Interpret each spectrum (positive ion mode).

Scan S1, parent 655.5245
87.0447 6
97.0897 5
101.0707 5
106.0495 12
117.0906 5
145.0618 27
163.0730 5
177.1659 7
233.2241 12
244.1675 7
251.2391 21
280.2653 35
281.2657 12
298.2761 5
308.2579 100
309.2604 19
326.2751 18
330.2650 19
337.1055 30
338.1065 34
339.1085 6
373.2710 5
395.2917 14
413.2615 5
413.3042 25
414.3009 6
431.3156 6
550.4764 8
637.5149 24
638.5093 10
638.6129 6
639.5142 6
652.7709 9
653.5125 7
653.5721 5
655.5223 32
Composition C37H71N2O7+; not identified further. This scan alone may not settle the call. Retention time: 9.4 min.

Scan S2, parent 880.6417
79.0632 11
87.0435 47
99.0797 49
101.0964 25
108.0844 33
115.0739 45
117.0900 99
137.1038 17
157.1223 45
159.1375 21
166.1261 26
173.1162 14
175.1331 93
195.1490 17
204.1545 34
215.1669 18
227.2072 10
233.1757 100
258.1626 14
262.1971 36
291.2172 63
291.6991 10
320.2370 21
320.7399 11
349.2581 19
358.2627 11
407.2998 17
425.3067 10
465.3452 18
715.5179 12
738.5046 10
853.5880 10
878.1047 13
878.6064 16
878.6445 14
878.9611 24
Low-mass fragments fit 157.1223 C9H17O2+, 101.0964 C6H13O+, 87.0435 C4H7O2+. No confident formula. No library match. Retention time: 9.3 min.

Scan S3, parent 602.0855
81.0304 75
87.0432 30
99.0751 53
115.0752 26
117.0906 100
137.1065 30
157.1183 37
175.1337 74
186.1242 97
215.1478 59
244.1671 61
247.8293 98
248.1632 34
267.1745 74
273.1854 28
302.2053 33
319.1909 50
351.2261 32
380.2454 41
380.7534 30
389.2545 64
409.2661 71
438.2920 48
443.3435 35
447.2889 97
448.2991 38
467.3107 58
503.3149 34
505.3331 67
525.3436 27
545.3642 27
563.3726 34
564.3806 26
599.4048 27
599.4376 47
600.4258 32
Low-mass fragments fit 137.1065 C8H13N2+, 87.0432 C4H7O2+. No confident formula. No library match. Retention time: 9.3 min.

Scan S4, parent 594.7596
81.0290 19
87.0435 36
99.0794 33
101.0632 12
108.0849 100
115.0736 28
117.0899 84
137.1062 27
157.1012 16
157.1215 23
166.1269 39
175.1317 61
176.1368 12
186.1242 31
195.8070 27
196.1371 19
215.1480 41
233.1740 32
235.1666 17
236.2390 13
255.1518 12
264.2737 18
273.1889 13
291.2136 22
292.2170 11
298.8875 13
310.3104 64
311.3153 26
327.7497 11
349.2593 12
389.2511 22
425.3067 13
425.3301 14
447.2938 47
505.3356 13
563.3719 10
Low-mass fragments fit 157.1012 C12H13+, 137.1062 C8H13N2+, 87.0435 C4H7O2+. No confident formula. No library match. Retention time: 9.4 min.

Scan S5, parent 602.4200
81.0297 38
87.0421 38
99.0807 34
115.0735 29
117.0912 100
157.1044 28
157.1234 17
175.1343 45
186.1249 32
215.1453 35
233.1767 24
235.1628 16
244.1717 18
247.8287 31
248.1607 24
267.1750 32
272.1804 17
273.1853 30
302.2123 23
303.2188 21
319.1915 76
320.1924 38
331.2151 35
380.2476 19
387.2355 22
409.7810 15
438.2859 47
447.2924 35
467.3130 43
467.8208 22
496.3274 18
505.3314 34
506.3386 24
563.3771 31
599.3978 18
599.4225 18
Low-mass fragments fit 117.0912 C6H13O2+, 99.0807 C6H11O+. No confident formula. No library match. Retention time: 9.3 min.

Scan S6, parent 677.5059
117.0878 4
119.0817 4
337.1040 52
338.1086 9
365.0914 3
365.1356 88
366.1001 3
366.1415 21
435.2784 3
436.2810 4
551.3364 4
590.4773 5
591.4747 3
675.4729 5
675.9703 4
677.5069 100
Best ion formula, uncertain: C37H70N2NaO7+. Retention time: 9.4 min.

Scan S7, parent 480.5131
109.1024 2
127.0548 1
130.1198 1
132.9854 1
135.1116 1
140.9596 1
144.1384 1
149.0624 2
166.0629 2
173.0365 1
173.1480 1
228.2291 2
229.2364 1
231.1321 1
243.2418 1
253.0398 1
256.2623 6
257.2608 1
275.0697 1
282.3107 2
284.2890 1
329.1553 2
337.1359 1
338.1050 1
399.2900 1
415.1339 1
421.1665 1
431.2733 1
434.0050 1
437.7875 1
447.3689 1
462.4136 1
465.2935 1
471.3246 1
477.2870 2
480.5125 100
Best ion formula, uncertain: C32H66NO+. Retention time: 9.4 min.

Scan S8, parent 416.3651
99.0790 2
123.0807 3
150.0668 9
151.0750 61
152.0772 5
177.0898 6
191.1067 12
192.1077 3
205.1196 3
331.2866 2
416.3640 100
Ranked ion formulas (unconfirmed): C24H51NO2P+ (49% of fragment height). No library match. Retention time: 9.4 min.

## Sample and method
Source: Homo sapiens
Instrument: maXis
Material: feces
Study: Danone fermentation study
Repository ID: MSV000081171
